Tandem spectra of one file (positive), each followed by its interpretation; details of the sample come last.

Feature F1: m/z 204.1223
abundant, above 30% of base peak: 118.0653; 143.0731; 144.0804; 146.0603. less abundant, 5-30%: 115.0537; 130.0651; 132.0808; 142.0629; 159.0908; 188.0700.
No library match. No formula scored well. Eluted at 0.9 min.

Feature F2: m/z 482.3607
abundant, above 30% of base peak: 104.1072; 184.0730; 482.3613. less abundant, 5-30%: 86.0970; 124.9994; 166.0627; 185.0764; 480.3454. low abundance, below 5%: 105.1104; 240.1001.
Probably LPC O-16:0, C24H52NO6P, as [M+H]+. Eluted at 7.2 min.
Peaks:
- 86.0970: C5H12N+
- 104.1072: C5H14NO+
- 124.9994: C2H6O4P+
- 166.0627: C5H13NO3P+
- 482.3613: precursor

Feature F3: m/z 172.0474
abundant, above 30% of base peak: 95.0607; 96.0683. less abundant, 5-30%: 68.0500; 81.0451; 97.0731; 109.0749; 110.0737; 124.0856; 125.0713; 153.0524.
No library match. No formula scored well. Small ions: 95.0607 C5H7N2+, 81.0451 C4H5N2+, 68.0500 C4H6N+. Eluted at 0.2 min.

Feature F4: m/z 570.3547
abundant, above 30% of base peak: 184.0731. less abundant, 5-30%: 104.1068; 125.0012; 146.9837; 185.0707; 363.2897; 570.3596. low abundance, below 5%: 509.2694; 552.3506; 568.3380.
Probably LPC 22:5, C30H52NO7P, as [M+H]+. Eluted at 7.0 min.
Peaks:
- 104.1068: C5H14NO+
- 146.9837: C4H4O4P+
- 363.2897: C23H39O3+
- 570.3596: precursor

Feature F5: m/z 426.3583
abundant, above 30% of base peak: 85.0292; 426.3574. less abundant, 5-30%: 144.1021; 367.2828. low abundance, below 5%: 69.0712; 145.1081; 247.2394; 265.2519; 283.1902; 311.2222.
Ion formula C25H48NO4+; adduct and structure open. Likely class: Fatty Acyls. This scan alone may not settle the call. Eluted at 7.6 min.
Peaks:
- 85.0292: C4H5O2+
- 144.1021: C7H14NO2+
- 265.2519: C18H33O+
- 367.2828: C22H39O4+ loss of C3H9N
- 426.3574: precursor

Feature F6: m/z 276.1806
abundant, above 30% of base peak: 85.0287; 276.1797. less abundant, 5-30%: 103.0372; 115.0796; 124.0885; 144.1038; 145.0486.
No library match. Ranked ion formulas (unconfirmed): C13H26NO5+ 0.26. Small ions: 85.0287 C4H5O2+. Eluted at 1.1 min.

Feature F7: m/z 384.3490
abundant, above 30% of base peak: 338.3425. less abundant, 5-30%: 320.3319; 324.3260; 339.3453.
Ion formula probably C23H46NO3+. Eluted at 7.9 min.
Peaks:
- 320.3319: C22H42N+ loss of CH2O2 + H2O
- 324.3260: C21H42NO+ loss of C2H4O2
- 338.3425: C22H44NO+ loss of CH2O2
Ranked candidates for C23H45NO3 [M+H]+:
- 4-hydroxy-1-octadecylpyrrolidine-2-carboxylic acid, CCCCCCCCCCCCCCCCCCN1CC(O)CC1C(=O)O, p=0.23
- something else, p=0.77

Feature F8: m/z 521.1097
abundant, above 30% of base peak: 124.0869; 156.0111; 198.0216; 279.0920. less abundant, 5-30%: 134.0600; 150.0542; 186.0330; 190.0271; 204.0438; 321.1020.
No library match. No formula scored well. Small ions: 124.0869 C6H10N3+. Eluted at 0.8 min.

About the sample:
Source given for the study: food metagenome
Acquired on: maXis
Method: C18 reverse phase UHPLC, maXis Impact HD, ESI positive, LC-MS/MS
Extract: ethanol-water (19:1)
Material: bovine shoulder Marchigiana
Dataset: GFOP - Food - Italy - Italy plate1
Accession: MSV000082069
